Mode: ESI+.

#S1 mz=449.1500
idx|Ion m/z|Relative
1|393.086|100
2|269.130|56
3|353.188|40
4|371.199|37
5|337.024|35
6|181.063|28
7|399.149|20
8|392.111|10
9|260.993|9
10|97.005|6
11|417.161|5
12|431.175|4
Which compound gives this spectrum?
Candidate ion formulas, none certain: C19H31O8P2+, score 0.09. RT = 3.8 min

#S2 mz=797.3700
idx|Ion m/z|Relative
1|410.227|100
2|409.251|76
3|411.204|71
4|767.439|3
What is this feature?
Ion formula probably C38H50N10NaO8+. RT = 4.7 min

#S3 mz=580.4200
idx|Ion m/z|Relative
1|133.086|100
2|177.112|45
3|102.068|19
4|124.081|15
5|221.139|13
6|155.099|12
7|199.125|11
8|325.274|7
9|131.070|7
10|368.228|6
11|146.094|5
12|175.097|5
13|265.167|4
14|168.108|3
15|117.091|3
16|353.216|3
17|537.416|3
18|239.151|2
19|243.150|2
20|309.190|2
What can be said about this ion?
By mass alone: 133.086 C6H13O3+, 131.070 C6H11O3+. Candidate ion formulas, none certain: C33H58NO7+, score 0.25. RT = 6.7 min

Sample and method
Instrument: LTQ Velos ETD
This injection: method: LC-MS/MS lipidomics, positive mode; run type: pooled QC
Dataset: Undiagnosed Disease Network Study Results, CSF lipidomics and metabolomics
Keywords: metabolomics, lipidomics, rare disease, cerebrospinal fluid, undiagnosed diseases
